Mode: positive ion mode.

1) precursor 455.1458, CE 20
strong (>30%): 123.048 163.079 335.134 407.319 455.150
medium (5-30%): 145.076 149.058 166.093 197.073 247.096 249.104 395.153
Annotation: Composition C23H28KO7+; not identified further. Another ion of the same compound would help confirm this. Some main peaks are unassigned, so the spectrum may be mixed. RT = 18 s

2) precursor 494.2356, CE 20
strong (>30%): 137.060 [C8H9O2+] 153.052 163.070 179.070 [C10H11O3+] 193.085 [C11H13O3+]
medium (5-30%): 131.048 [C9H7O+] 133.072 147.043 [C9H7O2+] 177.093 180.072 203.104 217.119 217.127 233.122 357.155 [C17H25O8+] 357.173 [C24H23NO2+•]
weak (<5%): 115.050 123.044 [C7H7O2+] 137.000 149.063 155.087 161.059 167.066 181.072 194.101 207.098 234.126 358.169
Annotation: [M+NH4]+ of C25H32O9; a weak lead is COc1cc(CCC(CC(CCc2cc(O)c(O)c(OC)c2)OC(C)=O)OC(C)=O)ccc1O or something close to it. Class: Diarylheptanoids. Estimated probability 0.52. RT = 21 s.
Ranked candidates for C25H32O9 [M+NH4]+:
  0.39 COc1cc(CCC(CC(CCc2cc(O)c(O)c(OC)c2)OC(C)=O)OC(C)=O)ccc1O
  0.61 something else

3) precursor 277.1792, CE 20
strong (>30%): 117.071 [C9H9+] 137.061 [C8H9O2+] 145.063 162.067 [C10H10O2+•] 177.091 [C11H13O2+]
medium (5-30%): 115.053 127.055 131.048 146.070 178.093
weak (<5%): 103.055 107.047 116.053 116.060 118.069 118.075 122.031 122.039 128.063 129.073 143.037 143.049 [C10H7O+] 144.051 157.069 161.058 163.072 175.069 175.078
Annotation: Composition C17H25O3+; not identified further. Another ion of the same compound would help confirm this. Estimated probability 0.93. RT = 27 s

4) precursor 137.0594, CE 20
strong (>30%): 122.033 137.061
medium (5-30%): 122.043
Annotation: Ion formula probably C8H9O2+. This scan alone may not settle the call. RT = 29 s

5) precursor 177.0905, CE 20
strong (>30%): 115.055 [C9H7+ (C2H6O2 lost)] 117.070 [C9H9+ (C2H4O2 lost)] 118.146 137.059 [C8H9O2+ (C3H4 lost)] 145.066 [C10H9O+ (CH4O lost)]
medium (5-30%): 102.048 103.053 [C8H7+ (C3H6O2 lost)] 107.049 [C7H7O+ (C4H6O lost)] 114.881 115.046 116.064 119.053 121.074 122.034 131.045 133.056 136.048 146.068 146.076 162.068 163.077
weak (<5%): 118.074 121.060 133.066 135.075 147.047 161.056 162.029
Annotation: Ion C11H13O2+, likely [M+H]+ of C11H12O2; structure open. This scan alone may not settle the call. Estimated probability 0.73. RT = 31 s

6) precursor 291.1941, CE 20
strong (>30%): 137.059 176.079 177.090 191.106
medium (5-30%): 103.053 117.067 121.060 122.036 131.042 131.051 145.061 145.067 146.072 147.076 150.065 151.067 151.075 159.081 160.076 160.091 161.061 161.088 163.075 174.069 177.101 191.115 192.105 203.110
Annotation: Composition C18H27O3+; not identified further. RT = 32 s

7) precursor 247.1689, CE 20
strong (>30%): 107.049 [C7H7O+]
medium (5-30%): 133.058
weak (<5%): 103.054 103.063 107.084 108.051 109.057 117.067 117.076 128.112 134.902 136.052 145.066 147.078 177.094 184.092 191.052
Annotation: Ion formula probably C16H23O2+. This scan alone may not settle the call. Estimated probability 0.72. RT = 43 s.
Ranked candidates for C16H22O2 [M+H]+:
  0.17 demethoxyshogaol, CCCCCC=CC(=O)CCc1ccc(O)cc1
  0.83 something else

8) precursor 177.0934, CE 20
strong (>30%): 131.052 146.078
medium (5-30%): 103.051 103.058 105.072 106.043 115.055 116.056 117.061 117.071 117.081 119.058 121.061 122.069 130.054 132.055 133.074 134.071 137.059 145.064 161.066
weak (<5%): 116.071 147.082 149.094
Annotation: Precursor loses C2H6O to 131.052. Fragments with one fitting formula: 117.071 C9H9+, 115.055 C9H7+. RT = 50 s

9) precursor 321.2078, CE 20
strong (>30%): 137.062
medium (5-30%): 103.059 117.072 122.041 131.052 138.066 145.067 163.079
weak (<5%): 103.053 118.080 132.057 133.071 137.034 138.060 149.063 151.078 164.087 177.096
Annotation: Ion formula probably C19H29O4+. This scan alone may not settle the call. Some main peaks are unassigned, so the spectrum may be mixed. RT = 57 s

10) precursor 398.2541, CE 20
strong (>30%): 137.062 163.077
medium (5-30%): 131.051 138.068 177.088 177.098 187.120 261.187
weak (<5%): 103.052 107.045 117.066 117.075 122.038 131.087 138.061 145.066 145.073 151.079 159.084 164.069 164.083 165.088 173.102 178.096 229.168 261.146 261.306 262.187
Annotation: Composition C21H36NO6+; not identified further. This scan alone may not settle the call. Some main peaks are unassigned, so the spectrum may be mixed. RT = 58 s

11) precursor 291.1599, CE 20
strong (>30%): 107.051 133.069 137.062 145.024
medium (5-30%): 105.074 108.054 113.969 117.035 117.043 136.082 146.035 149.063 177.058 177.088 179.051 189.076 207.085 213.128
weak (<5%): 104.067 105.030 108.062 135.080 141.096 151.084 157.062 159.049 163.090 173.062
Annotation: Composition C17H23O4+; not identified further. This scan alone may not settle the call. Some main peaks are unassigned, so the spectrum may be mixed. RT = 66 s

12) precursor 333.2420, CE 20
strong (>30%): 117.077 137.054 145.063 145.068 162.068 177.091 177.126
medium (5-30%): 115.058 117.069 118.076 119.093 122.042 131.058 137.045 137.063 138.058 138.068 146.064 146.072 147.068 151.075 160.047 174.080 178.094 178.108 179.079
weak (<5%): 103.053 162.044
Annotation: Composition C21H33O3+; not identified further. Some main peaks are unassigned, so the spectrum may be mixed. RT = 81 s

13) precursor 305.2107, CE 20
strong (>30%): 121.066 [C8H9O+]
medium (5-30%): 122.068 147.081 [C10H11O+]
weak (<5%): 115.056 117.073 121.033 132.057 146.074 148.082 161.095 161.106
Annotation: Ion formula probably C19H29O3+. Estimated probability 0.66. RT = 93 s

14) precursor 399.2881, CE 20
strong (>30%): 151.076 [C9H11O2+]
medium (5-30%): 135.114 137.056 137.066 146.079 152.072 152.084 177.095 191.097 191.108 [C12H15O2+] 197.098 205.107 285.183 299.208 315.229 356.256
weak (<5%): 105.068 108.055 119.051 162.071 177.101 191.174 216.114 217.189 222.177 229.199 231.130 399.287 [C26H39O3+ (precursor)]
Annotation: Ion formula probably C26H39O3+. Estimated probability 0.59. RT = 117 s

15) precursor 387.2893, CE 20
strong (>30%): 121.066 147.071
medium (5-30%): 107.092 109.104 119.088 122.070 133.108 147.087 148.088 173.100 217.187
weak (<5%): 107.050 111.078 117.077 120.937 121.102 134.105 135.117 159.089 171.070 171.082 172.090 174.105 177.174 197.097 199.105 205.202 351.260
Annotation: Ion formula probably C25H39O3+. Some main peaks are unassigned, so the spectrum may be mixed. RT = 137 s

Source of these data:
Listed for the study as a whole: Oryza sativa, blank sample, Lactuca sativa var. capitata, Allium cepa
MS platform: Waters Xevo G2 Q-Tof
Sample: tissue: leaf, stem; organism: Zingiber officinale
Study: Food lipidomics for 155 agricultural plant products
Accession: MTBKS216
